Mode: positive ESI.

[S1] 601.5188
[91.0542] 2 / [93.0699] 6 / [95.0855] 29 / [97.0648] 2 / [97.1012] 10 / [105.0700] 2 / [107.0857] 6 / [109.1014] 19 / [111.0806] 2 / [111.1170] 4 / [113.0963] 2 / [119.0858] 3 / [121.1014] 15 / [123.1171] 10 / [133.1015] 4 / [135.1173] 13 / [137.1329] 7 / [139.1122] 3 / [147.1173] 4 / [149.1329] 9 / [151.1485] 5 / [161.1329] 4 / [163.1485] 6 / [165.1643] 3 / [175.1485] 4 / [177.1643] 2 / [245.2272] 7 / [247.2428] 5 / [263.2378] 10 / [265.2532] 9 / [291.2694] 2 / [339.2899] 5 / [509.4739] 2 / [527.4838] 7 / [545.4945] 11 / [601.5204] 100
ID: Ion formula probably C39H69O4+. Estimated probability 0.85. Retention 22.7 min.
Assigned peaks: 91.0542 = C7H7+; 93.0699 = C7H9+; 95.0855 = C7H11+; 97.0648 = C6H9O+; 97.1012 = C7H13+; 105.0700 = C8H9+; 107.0857 = C8H11+; 109.1014 = C8H13+; 111.0806 = C7H11O+; 111.1170 = C8H15+; 113.0963 = C7H13O+; 119.0858 = C9H11+; 121.1014 = C9H13+; 123.1171 = C9H15+; 133.1015 = C10H13+; 135.1173 = C10H15+; 137.1329 = C10H17+; 139.1122 = C9H15O+; 147.1173 = C11H15+; 149.1329 = C11H17+; 151.1485 = C11H19+; 161.1329 = C12H17+; 163.1485 = C12H19+; 165.1643 = C12H21+; 175.1485 = C13H19+; 177.1643 = C13H21+; 245.2272 = C18H29+; 247.2428 = C18H31+; 263.2378 = C18H31O+; 265.2532 = C18H33O+; 291.2694 = C20H35O+; 339.2899 = C21H39O3+; 509.4739 = C36H61O+ loss of C3H8O3; 527.4838 = C36H63O2+ loss of C3H6O2; 545.4945 = C36H65O3+ loss of C3H4O; 601.5204 = precursor

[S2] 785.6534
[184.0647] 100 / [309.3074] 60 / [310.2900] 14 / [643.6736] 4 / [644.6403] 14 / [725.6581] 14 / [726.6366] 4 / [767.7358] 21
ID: Tentatively the lipid PE-Cer 43:2;O2 (C45H89N2O6P, [M+H]+). Estimated probability 0.61. Retention 22.8 min.

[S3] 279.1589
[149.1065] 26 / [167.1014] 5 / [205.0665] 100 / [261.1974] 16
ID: Ion formula probably C16H23O4+. This scan alone may not settle the call. Much of the strong signal is not assigned to this ion. Retention 22.7 min.

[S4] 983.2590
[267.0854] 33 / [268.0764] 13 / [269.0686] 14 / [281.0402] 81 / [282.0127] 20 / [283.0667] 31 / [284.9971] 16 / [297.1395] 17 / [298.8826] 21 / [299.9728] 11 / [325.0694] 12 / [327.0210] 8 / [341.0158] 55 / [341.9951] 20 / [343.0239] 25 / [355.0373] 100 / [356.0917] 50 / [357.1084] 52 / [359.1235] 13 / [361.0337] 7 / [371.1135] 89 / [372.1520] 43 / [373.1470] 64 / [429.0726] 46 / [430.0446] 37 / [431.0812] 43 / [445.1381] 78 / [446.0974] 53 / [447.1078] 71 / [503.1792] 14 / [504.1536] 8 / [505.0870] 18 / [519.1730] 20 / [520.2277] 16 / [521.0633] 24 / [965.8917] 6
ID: Likely siloxane background ion. This scan alone may not settle the call. Estimated probability 0.93. Retention 22.1 min.

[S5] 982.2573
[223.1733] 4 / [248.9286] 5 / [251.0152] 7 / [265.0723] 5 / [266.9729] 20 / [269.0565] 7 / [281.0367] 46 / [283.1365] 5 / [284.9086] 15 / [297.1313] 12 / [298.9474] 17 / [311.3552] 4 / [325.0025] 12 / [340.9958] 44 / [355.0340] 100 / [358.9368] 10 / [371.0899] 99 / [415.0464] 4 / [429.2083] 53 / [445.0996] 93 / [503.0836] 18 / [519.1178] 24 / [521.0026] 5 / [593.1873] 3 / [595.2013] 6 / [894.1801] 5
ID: Likely siloxane background ion. This scan alone may not settle the call. Estimated probability 0.93. Retention 22.1 min.

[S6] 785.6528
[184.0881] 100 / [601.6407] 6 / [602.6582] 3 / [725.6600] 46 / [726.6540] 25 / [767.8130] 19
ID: Probably SM 40:2;O2, C45H89N2O6P, as [M+H]+. Estimated probability 0.85. Retention 22.2 min.
Assigned peaks: 601.6407 = C41H81N2+; 726.6540 = C44H89NO4P+ loss of CHNO2

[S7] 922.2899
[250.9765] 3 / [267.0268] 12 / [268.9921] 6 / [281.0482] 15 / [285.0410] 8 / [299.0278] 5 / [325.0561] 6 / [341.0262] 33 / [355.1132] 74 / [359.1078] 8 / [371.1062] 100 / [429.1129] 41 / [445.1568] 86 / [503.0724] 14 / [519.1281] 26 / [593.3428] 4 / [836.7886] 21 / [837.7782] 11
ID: Likely siloxane background ion. This scan alone may not settle the call. Estimated probability 0.93. Retention 22.5 min.

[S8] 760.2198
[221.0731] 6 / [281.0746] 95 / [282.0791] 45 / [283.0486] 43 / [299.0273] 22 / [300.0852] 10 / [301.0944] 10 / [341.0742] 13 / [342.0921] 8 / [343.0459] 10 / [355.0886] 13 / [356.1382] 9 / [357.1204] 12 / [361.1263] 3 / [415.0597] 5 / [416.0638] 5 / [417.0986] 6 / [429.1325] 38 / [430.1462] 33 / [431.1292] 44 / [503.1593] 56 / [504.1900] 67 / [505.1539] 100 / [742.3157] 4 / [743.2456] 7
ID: Likely siloxane background ion. This scan alone may not settle the call. Estimated probability 0.93. Retention 22.9 min.

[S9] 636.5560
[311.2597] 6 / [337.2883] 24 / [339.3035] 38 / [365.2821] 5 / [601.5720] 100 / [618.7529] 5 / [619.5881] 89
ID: Likely inorganic or metal-containing ion. Estimated probability 0.80. Retention 22.7 min.

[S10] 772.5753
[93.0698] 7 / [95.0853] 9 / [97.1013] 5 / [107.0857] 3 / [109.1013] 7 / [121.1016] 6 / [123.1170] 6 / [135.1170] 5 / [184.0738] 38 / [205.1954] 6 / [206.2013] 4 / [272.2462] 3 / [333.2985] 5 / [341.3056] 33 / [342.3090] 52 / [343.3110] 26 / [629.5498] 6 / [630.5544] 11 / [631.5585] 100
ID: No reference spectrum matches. Formula: undetermined. Mass differences fit C2H8NO4P to 631.5585. Fragments with one fitting formula: 123.1170 C9H15+, 121.1016 C9H13+, 109.1013 C8H13+, 97.1013 C7H13+, 95.0853 C7H11+, 93.0698 C7H9+. Retention 22.3 min.

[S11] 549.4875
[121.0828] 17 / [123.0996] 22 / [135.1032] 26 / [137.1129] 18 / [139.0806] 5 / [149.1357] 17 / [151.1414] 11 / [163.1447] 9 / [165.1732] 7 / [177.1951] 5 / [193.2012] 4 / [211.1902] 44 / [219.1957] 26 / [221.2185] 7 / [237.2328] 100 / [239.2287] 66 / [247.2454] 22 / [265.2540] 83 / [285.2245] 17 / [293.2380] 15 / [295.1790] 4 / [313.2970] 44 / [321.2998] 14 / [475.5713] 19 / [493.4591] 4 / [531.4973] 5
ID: Ion formula probably C35H65O4+. Retention 22.2 min.

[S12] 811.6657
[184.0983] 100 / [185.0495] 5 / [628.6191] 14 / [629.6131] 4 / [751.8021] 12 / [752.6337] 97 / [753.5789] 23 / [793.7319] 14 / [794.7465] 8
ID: Probably SM 42:3;O2, C47H91N2O6P, as [M+H]+. This scan alone may not settle the call. Estimated probability 0.75. Retention 22.4 min.
Assigned peaks: 752.6337 = C45H87NO5P+ loss of C2H5NO

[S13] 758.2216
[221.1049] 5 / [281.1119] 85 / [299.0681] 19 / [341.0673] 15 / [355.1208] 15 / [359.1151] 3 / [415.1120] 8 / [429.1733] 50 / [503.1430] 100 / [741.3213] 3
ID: Likely siloxane background ion. This scan alone may not settle the call. Estimated probability 0.93. Retention 22.9 min.

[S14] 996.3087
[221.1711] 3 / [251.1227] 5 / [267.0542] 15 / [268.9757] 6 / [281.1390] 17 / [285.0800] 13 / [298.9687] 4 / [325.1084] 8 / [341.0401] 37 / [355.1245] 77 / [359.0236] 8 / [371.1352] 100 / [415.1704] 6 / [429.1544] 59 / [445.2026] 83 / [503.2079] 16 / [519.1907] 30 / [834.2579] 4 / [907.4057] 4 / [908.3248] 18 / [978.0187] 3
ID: Likely siloxane background ion. This scan alone may not settle the call. Estimated probability 0.93. Retention 23.2 min.

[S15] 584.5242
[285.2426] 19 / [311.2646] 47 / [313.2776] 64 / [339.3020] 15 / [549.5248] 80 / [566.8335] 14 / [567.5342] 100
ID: Ion formula probably C35H70NO5+. Much of the strong signal is not assigned to this ion. Retention 22.3 min.

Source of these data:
Organism or sample type: Homo sapiens
Instrument: LTQ Orbitrap Velos
Extract: chloroform/methanol lipid phase (MPLEx)
Material: hepatocarcinoma cell line cells
Method: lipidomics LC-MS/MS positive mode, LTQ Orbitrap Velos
Treatment: mock infection (no virus)
Time: 24 h
Study: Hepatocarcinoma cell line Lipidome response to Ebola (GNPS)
Keywords: omics, lipidomics, Ebola
